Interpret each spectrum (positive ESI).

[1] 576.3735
{mass:125.0960; rel_int:100; ann:C8H13O+ | mass:227.1280; rel_int:95; ann:C12H19O4+ | mass:109.1011; rel_int:93; ann:C8H13+ | mass:97.1013; rel_int:73; ann:C7H13+ | mass:189.1122; rel_int:70; ann:C9H17O4+ | mass:67.0545; rel_int:56; ann:C5H7+ | mass:399.2378; rel_int:52; ann:C21H35O7+ (loss of C8H19NO3) | mass:369.2277; rel_int:48; ann:C20H33O6+ | mass:83.0856; rel_int:40; ann:C6H11+ | mass:173.1174; rel_int:37; ann:C9H17O3+ | mass:229.1441; rel_int:32; ann:C12H21O4+ | mass:107.0854; rel_int:31; ann:C8H11+ | mass:245.1377; rel_int:25; ann:C12H21O5+ | mass:55.0547; rel_int:23; ann:C4H7+ | mass:541.3367; rel_int:23; ann:C29H49O9+ (loss of H2O + NH3) | mass:371.2434; rel_int:22; ann:C20H35O6+ | mass:81.0702; rel_int:22; ann:C6H9+ | mass:387.2391; rel_int:19 | mass:119.0856; rel_int:11; ann:C9H11+ | mass:143.1067; rel_int:11; ann:C8H15O2+ | mass:279.1945; rel_int:11; ann:C17H27O3+ | mass:155.1068; rel_int:10; ann:C9H15O2+}
Annotation?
Best ion formula, uncertain: C29H54NO10+. Retention 350 s.

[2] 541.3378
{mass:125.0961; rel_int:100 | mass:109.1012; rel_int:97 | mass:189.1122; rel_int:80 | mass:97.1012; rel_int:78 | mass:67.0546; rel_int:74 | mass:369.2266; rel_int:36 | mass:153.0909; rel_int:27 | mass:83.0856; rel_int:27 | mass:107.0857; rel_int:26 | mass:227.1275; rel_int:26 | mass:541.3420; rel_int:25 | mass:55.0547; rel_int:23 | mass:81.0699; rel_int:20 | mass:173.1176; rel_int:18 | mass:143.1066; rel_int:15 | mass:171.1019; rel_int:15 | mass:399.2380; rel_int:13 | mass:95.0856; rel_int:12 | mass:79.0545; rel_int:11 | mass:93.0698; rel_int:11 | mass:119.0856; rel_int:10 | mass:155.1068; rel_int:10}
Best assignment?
Small ions: 173.1176 C9H17O3+, 171.1019 C9H15O3+, 155.1068 C9H15O2+, 143.1066 C8H15O2+, 125.0961 C8H13O+, 119.0856 C9H11+, 109.1012 C8H13+, 107.0857 C8H11+, 97.1012 C7H13+, 95.0856 C7H11+, 93.0698 C7H9+, 83.0856 C6H11+, 81.0699 C6H9+, 79.0545 C6H7+, 67.0546 C5H7+, 55.0547 C4H7+. Formula candidates: C29H49O9+ (score 0.22, explains 100%). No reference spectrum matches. Retention 351 s.

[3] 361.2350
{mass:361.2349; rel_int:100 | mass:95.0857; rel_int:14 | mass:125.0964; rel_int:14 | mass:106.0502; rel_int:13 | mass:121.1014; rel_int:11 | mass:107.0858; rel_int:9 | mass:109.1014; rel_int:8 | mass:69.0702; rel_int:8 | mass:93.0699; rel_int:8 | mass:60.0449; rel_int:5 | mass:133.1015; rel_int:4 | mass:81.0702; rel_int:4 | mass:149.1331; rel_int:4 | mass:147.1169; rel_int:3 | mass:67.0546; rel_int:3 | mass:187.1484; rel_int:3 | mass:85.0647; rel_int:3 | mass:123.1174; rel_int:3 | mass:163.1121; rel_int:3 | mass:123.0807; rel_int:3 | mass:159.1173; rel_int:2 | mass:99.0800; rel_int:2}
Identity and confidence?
Small ions: 163.1121 C11H15O+, 159.1173 C12H15+, 147.1169 C11H15+, 133.1015 C10H13+, 125.0964 C8H13O+, 123.0807 C8H11O+, 121.1014 C9H13+, 109.1014 C8H13+, 107.0858 C8H11+, 106.0502 C3H8NO3+, 99.0800 C6H11O+, 95.0857 C7H11+, 93.0699 C7H9+, 85.0647 C5H9O+, 81.0702 C6H9+, 69.0702 C5H9+, 67.0546 C5H7+, 60.0449 C2H6NO+. Formula: undetermined. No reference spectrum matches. Retention 351 s.

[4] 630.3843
{mass:227.1279; rel_int:100; ann:C12H19O4+ | mass:95.0855; rel_int:52; ann:C7H11+ | mass:189.1112; rel_int:46; ann:C9H17O4+ | mass:163.1119; rel_int:38; ann:C11H15O+ | mass:125.0962; rel_int:36; ann:C8H13O+ | mass:97.1013; rel_int:36; ann:C7H13+ | mass:369.2260; rel_int:28; ann:C20H33O6+ | mass:107.0855; rel_int:25; ann:C8H11+ | mass:67.0545; rel_int:24; ann:C5H7+ | mass:135.1169; rel_int:22; ann:C10H15+ | mass:83.0856; rel_int:15; ann:C6H11+ | mass:109.1011; rel_int:13; ann:C8H13+ | mass:387.2370; rel_int:12; ann:C20H35O7+ | mass:193.1216; rel_int:12; ann:C12H17O2+ | mass:425.2544; rel_int:10; ann:C23H37O7+ | mass:149.0965; rel_int:10; ann:C10H13O+ | mass:91.0544; rel_int:9; ann:C7H7+ | mass:145.1012; rel_int:8; ann:C11H13+ | mass:228.1338; rel_int:8 | mass:251.1797; rel_int:7; ann:C19H23+ | mass:173.1173; rel_int:7; ann:C9H17O3+ | mass:81.0701; rel_int:7; ann:C6H9+}
Which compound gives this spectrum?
Likely formula C32H52O11 ([M+NH4]+, ion C32H56NO11+). Estimated probability 0.71. Retention 353 s.

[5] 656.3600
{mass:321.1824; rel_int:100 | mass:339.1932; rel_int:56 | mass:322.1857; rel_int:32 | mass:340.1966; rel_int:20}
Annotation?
Best ion formula, uncertain: C31H55NNaO12+. Another ion of the same compound would help confirm this. Estimated probability 0.84. Retention 354 s.

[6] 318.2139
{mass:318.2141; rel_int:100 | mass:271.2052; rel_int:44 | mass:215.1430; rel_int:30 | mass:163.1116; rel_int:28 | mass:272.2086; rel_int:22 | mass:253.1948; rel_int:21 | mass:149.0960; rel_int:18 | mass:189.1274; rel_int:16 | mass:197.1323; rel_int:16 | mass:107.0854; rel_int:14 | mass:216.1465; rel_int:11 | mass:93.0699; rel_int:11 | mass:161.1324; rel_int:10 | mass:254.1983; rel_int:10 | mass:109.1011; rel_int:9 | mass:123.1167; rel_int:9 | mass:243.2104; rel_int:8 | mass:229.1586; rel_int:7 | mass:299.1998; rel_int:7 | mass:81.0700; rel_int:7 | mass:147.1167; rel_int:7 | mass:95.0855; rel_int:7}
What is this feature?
Likely formula C20H28O3 ([M+H]+, ion C20H29O3+). The selected precursor is its M+1 isotope peak. Estimated probability 0.74. Retention 355 s.

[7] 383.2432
{mass:109.1012; rel_int:100; ann:C8H13+ | mass:67.0545; rel_int:57; ann:C5H7+ | mass:383.2448; rel_int:27; ann:C21H35O6+ (precursor) | mass:84.9598; rel_int:27 | mass:323.1889; rel_int:23 | mass:173.1172; rel_int:22; ann:C9H17O3+ | mass:355.1570; rel_int:16 | mass:343.1650; rel_int:16 | mass:95.0857; rel_int:13; ann:C7H11+ | mass:81.0700; rel_int:12; ann:C6H9+ | mass:93.0700; rel_int:11; ann:C7H9+ | mass:125.0962; rel_int:11; ann:C8H13O+ | mass:119.0856; rel_int:10; ann:C9H11+ | mass:357.1737; rel_int:10 | mass:97.1012; rel_int:9; ann:C7H13+ | mass:341.2009; rel_int:9 | mass:155.1064; rel_int:8; ann:C9H15O2+ | mass:79.0545; rel_int:5; ann:C6H7+ | mass:339.1636; rel_int:5 | mass:137.0961; rel_int:5; ann:C9H13O+ | mass:237.1633; rel_int:5; ann:C18H21+ (loss of C3H14O6) | mass:111.0807; rel_int:5; ann:C7H11O+}
Best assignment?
Best ion formula, uncertain: C21H35O6+. Possibly formed in the source. Estimated probability 0.83. Retention 355 s.

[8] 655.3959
{mass:321.1824; rel_int:100; ann:C20H26NaO2+ | mass:339.1932; rel_int:62; ann:C20H28NaO3+ | mass:322.1853; rel_int:10 | mass:340.1967; rel_int:7}
Which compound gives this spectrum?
Best ion formula, uncertain: C40H56NaO6+. Estimated probability 0.75. Retention 355 s.

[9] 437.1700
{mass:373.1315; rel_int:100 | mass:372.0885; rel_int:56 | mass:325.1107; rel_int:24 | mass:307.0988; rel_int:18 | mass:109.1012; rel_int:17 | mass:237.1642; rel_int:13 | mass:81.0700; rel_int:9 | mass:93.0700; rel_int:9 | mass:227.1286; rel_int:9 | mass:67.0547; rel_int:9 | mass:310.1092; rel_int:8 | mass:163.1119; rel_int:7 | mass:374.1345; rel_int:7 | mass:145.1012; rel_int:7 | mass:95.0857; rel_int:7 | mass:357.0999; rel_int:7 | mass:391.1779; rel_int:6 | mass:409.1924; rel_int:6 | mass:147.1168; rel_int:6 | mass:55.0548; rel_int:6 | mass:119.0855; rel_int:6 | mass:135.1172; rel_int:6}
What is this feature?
Small ions: 163.1119 C11H15O+, 147.1168 C11H15+, 145.1012 C11H13+, 135.1172 C10H15+, 119.0855 C9H11+, 109.1012 C8H13+, 95.0857 C7H11+, 93.0700 C7H9+, 81.0700 C6H9+, 67.0547 C5H7+, 55.0548 C4H7+. Formula: undetermined. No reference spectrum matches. Retention 357 s.

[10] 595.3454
{mass:595.3455; rel_int:100; ann:C32H51O10+ (precursor) | mass:125.0966; rel_int:33; ann:C8H13O+ | mass:407.2415; rel_int:16; ann:C23H35O6+ (loss of C9H16O4) | mass:209.1158; rel_int:16 | mass:109.1016; rel_int:11; ann:C8H13+ | mass:227.1287; rel_int:11; ann:C12H19O4+ | mass:83.0860; rel_int:9; ann:C6H11+ | mass:153.0911; rel_int:9; ann:C9H13O2+ | mass:95.0858; rel_int:9; ann:C7H11+ | mass:409.2256; rel_int:9 | mass:97.1015; rel_int:9; ann:C7H13+ | mass:107.0859; rel_int:8; ann:C8H11+ | mass:481.2202; rel_int:7 | mass:67.0548; rel_int:7; ann:C5H7+ | mass:247.0595; rel_int:7; ann:C13H11O5+ | mass:101.8889; rel_int:7 | mass:291.3040; rel_int:7; ann:C21H39+ | mass:259.3254; rel_int:6 | mass:189.1132; rel_int:6 | mass:81.0706; rel_int:6; ann:C6H9+ | mass:57.0707; rel_int:6; ann:C4H9+}
Best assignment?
Best ion formula, uncertain: C32H51O10+. Another ion of the same compound would help confirm this. Estimated probability 0.57. Retention 357 s.

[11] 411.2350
{mass:411.2346; rel_int:100; ann:C20H36NaO7+ (precursor) | mass:109.1011; rel_int:19; ann:C8H13+ | mass:125.0960; rel_int:16; ann:C8H13O+ | mass:95.0856; rel_int:16; ann:C7H11+ | mass:81.0701; rel_int:9; ann:C6H9+ | mass:67.0545; rel_int:9; ann:C5H7+ | mass:97.1013; rel_int:8; ann:C7H13+ | mass:79.0544; rel_int:6; ann:C6H7+ | mass:119.0855; rel_int:6; ann:C9H11+ | mass:189.1113; rel_int:6; ann:C9H17O4+ | mass:133.1008; rel_int:5; ann:C10H13+ | mass:194.2026; rel_int:5 | mass:69.0701; rel_int:5; ann:C5H9+ | mass:107.0857; rel_int:5; ann:C8H11+ | mass:173.1336; rel_int:4 | mass:399.1507; rel_int:4 | mass:93.0701; rel_int:4; ann:C7H9+ | mass:71.0858; rel_int:4; ann:C5H11+ | mass:386.6750; rel_int:4 | mass:402.7464; rel_int:4 | mass:168.9558; rel_int:4 | mass:116.1341; rel_int:4}
Identity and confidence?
Likely formula C20H36O7 ([M+Na]+, ion C20H36NaO7+). This scan alone may not settle the call. Estimated probability 0.72. Retention 358 s.

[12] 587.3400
{mass:227.1279; rel_int:100; ann:C12H19O4+ | mass:125.0961; rel_int:78; ann:C8H13O+ | mass:189.1123; rel_int:53; ann:C9H17O4+ | mass:97.1012; rel_int:49; ann:C7H13+ | mass:109.1011; rel_int:42; ann:C8H13+ | mass:399.2378; rel_int:38; ann:C21H35O7+ (loss of C9H16O4) | mass:67.0546; rel_int:32; ann:C5H7+ | mass:107.0854; rel_int:19; ann:C8H11+ | mass:397.2222; rel_int:18; ann:C21H33O7+ (loss of C9H18O4) | mass:171.1015; rel_int:17; ann:C9H15O3+ | mass:83.0857; rel_int:15; ann:C6H11+ | mass:173.1175; rel_int:14; ann:C9H17O3+ | mass:95.0857; rel_int:14; ann:C7H11+ | mass:153.0910; rel_int:13; ann:C9H13O2+ | mass:381.2268; rel_int:12; ann:C21H33O6+ | mass:415.2346; rel_int:12 | mass:81.0702; rel_int:11; ann:C6H9+ | mass:55.0548; rel_int:11; ann:C4H7+ | mass:93.0701; rel_int:11; ann:C7H9+ | mass:228.1323; rel_int:10 | mass:79.0545; rel_int:7; ann:C6H7+ | mass:135.0809; rel_int:6; ann:C9H11O+}
Annotation?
Best ion formula, uncertain: C30H51O11+. Retention 358 s.

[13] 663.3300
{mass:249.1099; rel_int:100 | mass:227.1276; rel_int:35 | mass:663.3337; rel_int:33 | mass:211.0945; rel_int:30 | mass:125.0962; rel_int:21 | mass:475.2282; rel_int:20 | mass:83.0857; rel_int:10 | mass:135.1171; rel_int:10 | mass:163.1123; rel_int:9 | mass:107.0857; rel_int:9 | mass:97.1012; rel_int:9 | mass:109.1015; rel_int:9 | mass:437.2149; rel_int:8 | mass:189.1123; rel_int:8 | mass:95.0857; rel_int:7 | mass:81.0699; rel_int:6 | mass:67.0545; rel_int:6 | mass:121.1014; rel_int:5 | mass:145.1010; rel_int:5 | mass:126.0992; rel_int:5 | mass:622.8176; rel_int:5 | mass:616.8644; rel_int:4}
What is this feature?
Small ions: 145.1010 C11H13+, 135.1171 C10H15+, 125.0962 C8H13O+, 121.1014 C9H13+, 109.1015 C8H13+, 107.0857 C8H11+, 97.1012 C7H13+, 95.0857 C7H11+, 83.0857 C6H11+, 81.0699 C6H9+, 67.0545 C5H7+. Formula: undetermined. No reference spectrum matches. Retention 358 s.

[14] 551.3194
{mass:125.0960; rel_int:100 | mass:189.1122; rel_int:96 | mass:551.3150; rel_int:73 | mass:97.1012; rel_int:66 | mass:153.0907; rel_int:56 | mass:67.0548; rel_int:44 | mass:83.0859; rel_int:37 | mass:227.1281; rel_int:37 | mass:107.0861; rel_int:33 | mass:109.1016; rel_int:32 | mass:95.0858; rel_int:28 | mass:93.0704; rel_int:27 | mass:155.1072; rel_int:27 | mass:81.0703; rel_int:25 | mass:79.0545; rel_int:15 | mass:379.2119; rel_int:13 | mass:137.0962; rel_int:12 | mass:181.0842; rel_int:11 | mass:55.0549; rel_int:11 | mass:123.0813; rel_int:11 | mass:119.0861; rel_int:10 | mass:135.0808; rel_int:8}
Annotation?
Small ions: 155.1072 C9H15O2+, 137.0962 C9H13O+, 135.0808 C9H11O+, 125.0960 C8H13O+, 109.1016 C8H13+, 97.1012 C7H13+, 95.0858 C7H11+, 93.0704 C7H9+, 83.0859 C6H11+, 81.0703 C6H9+, 79.0545 C6H7+, 67.0548 C5H7+. Formula candidates: C30H47O9+ (score 0.39, explains 83%). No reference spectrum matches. Retention 359 s.

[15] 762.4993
{mass:227.1279; rel_int:100; ann:C12H19O4+ | mass:125.0961; rel_int:56; ann:C8H13O+ | mass:189.1121; rel_int:49; ann:C9H17O4+ | mass:97.1012; rel_int:36; ann:C7H13+ | mass:415.2336; rel_int:32; ann:C21H35O8+ | mass:397.2226; rel_int:22; ann:C21H33O7+ | mass:399.2368; rel_int:20; ann:C21H35O7+ | mass:107.0856; rel_int:18; ann:C8H11+ | mass:439.2696; rel_int:17; ann:C24H39O7+ | mass:109.1011; rel_int:16; ann:C8H13+ | mass:277.2157; rel_int:14; ann:C18H29O2+ | mass:67.0546; rel_int:14; ann:C5H7+ | mass:171.1016; rel_int:13; ann:C9H15O3+ | mass:83.0857; rel_int:11; ann:C6H11+ | mass:153.0908; rel_int:10; ann:C9H13O2+ | mass:228.1316; rel_int:10 | mass:81.0701; rel_int:10; ann:C6H9+ | mass:245.1380; rel_int:9; ann:C12H21O5+ | mass:121.1015; rel_int:8; ann:C9H13+ | mass:135.0803; rel_int:6; ann:C9H11O+ | mass:93.0699; rel_int:5; ann:C7H9+ | mass:55.0546; rel_int:5; ann:C4H7+}
Which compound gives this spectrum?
Likely formula C39H68O13 ([M+NH4]+, ion C39H72NO13+). Estimated probability 0.73. Retention 360 s.

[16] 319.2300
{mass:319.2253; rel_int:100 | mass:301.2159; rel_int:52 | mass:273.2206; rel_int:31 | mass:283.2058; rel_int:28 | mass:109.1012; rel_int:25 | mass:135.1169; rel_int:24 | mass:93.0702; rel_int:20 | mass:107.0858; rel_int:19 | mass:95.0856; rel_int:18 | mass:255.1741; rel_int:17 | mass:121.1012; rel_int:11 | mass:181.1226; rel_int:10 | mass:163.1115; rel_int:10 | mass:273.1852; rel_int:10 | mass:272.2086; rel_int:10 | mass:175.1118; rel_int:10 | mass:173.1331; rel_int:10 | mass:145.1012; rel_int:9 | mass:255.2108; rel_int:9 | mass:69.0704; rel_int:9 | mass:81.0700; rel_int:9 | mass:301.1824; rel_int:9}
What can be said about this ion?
Small ions: 109.1012 C8H13+, 107.0858 C8H11+, 95.0856 C7H11+, 93.0702 C7H9+, 81.0700 C6H9+, 69.0704 C5H9+. Formula: undetermined. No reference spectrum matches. Retention 361 s.

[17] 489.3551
{mass:489.3564; rel_int:100; ann:C30H49O5+ (precursor) | mass:95.0858; rel_int:7; ann:C7H11+ | mass:121.1011; rel_int:6; ann:C9H13+ | mass:119.0858; rel_int:5; ann:C9H11+ | mass:109.1015; rel_int:5; ann:C8H13+ | mass:67.0548; rel_int:5; ann:C5H7+ | mass:471.3487; rel_int:4 | mass:81.0703; rel_int:4; ann:C6H9+ | mass:133.1015; rel_int:4; ann:C10H13+ | mass:93.0703; rel_int:4; ann:C7H9+ | mass:145.1033; rel_int:4 | mass:151.0766; rel_int:4 | mass:187.1123; rel_int:3; ann:C13H15O+ | mass:107.9164; rel_int:3 | mass:71.0861; rel_int:3; ann:C5H11+ | mass:125.0961; rel_int:3; ann:C8H13O+ | mass:153.0669; rel_int:3 | mass:66.9318; rel_int:3}
Annotation?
Best ion formula, uncertain: C30H49O5+. This spectrum alone may not be enough to confirm it. Estimated probability 0.66. Retention 362 s.

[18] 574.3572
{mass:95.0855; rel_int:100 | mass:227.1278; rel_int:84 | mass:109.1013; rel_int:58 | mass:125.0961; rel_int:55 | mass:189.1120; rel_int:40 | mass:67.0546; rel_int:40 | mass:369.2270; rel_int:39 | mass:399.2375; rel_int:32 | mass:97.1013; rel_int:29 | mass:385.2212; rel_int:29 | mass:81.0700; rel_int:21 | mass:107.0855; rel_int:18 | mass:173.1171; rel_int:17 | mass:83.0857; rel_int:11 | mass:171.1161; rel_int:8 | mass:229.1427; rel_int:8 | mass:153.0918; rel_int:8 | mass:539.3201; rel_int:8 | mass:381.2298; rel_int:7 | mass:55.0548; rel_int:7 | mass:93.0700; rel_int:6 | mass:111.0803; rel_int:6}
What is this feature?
Formula candidates: C29H52NO10+ (score 0.85, explains 92%). If C29H52NO10+: peaks explained: 539.3201 C29H47O9+, 399.2375 C21H35O7+, 385.2212 C20H33O7+, 369.2270 C20H33O6+, 229.1427 C12H21O4+, 227.1278 C12H19O4+, 189.1120 C9H17O4+, 173.1171 C9H17O3+, 171.1161 C13H15+, 153.0918 C9H13O2+, 125.0961 C8H13O+, 111.0803 C7H11O+, 109.1013 C8H13+, 107.0855 C8H11+, 97.1013 C7H13+, 95.0855 C7H11+, 93.0700 C7H9+, 83.0857 C6H11+, 81.0700 C6H9+, 67.0546 C5H7+, 55.0548 C4H7+. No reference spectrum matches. Retention 362 s.

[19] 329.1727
{mass:329.1726; rel_int:100; ann:C18H26NaO4+ (precursor) | mass:195.1167; rel_int:21; ann:C15H15+ (loss of C3H11NaO4) | mass:311.1638; rel_int:20 | mass:265.1591; rel_int:20 | mass:283.1690; rel_int:16 | mass:109.0647; rel_int:14; ann:C7H9O+ | mass:237.1634; rel_int:12; ann:C18H21+ (loss of H5NaO4) | mass:173.0963; rel_int:9; ann:C12H13O+ (loss of C6H13NaO3) | mass:175.1110; rel_int:9; ann:C12H15O+ (loss of C6H11NaO3) | mass:223.1118; rel_int:6; ann:C16H15O+ (loss of C2H11NaO3) | mass:181.1006; rel_int:6 | mass:95.0856; rel_int:6; ann:C7H11+ | mass:81.0701; rel_int:5; ann:C6H9+ | mass:93.0700; rel_int:4; ann:C7H9+ | mass:201.0911; rel_int:4; ann:C13H13O2+ (loss of C5H13NaO2) | mass:269.1903; rel_int:4 | mass:223.1473; rel_int:3; ann:C17H19+ (loss of CH7NaO4) | mass:69.0702; rel_int:3; ann:C5H9+ | mass:133.1009; rel_int:2; ann:C10H13+ (loss of C8H13NaO4) | mass:119.0854; rel_int:2; ann:C9H11+ | mass:157.1011; rel_int:2; ann:C12H13+ (loss of C6H13NaO4) | mass:293.1516; rel_int:2}
What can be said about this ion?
Best ion formula, uncertain: C18H26NaO4+. Another ion of the same compound would help confirm this. Estimated probability 0.62. Retention 363 s.

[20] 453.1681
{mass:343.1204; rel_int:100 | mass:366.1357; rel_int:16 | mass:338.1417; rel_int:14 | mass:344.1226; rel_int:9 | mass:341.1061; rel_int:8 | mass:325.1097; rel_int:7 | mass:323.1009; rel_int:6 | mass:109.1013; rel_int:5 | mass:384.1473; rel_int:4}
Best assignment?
Small ions: 109.1013 C8H13+. Formula candidates: C21H29N2O7S+ (score 0.43, explains 88%). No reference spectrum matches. Retention 366 s.

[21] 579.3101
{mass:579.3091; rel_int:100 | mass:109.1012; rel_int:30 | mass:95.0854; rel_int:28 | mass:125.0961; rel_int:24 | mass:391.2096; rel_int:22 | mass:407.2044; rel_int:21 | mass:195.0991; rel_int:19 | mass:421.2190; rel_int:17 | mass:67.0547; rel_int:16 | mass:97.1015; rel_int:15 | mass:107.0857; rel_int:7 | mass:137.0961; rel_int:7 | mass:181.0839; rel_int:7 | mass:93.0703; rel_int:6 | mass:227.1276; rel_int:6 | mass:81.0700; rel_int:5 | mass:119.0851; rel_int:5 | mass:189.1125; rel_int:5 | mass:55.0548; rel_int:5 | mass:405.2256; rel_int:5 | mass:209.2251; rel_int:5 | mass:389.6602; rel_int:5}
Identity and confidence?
Small ions: 137.0961 C9H13O+, 125.0961 C8H13O+, 119.0851 C9H11+, 109.1012 C8H13+, 107.0857 C8H11+, 97.1015 C7H13+, 95.0854 C7H11+, 93.0703 C7H9+, 81.0700 C6H9+, 67.0547 C5H7+. Formula: undetermined. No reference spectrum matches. Retention 367 s.

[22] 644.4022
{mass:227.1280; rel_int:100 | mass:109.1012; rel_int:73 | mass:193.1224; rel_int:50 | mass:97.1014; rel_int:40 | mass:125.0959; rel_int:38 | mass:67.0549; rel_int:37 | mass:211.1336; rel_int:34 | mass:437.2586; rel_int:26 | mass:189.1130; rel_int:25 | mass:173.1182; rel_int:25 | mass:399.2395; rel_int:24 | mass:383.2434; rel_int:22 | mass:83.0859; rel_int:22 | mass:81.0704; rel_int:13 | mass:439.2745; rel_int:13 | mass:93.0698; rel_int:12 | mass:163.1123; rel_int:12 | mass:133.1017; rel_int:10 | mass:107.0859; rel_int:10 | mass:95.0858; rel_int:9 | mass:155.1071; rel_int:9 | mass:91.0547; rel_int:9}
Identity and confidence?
Small ions: 163.1123 C11H15O+, 155.1071 C9H15O2+, 133.1017 C10H13+, 125.0959 C8H13O+, 109.1012 C8H13+, 107.0859 C8H11+, 97.1014 C7H13+, 95.0858 C7H11+, 93.0698 C7H9+, 91.0547 C7H7+, 83.0859 C6H11+, 81.0704 C6H9+. Formula: undetermined. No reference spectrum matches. Retention 367 s.

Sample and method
Acquired on: Q Exactive
Preparation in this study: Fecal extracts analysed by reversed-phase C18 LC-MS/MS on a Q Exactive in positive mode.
Sample metadata: run type: medium control
Project: ONR Primary - Rat - fecal
Accession: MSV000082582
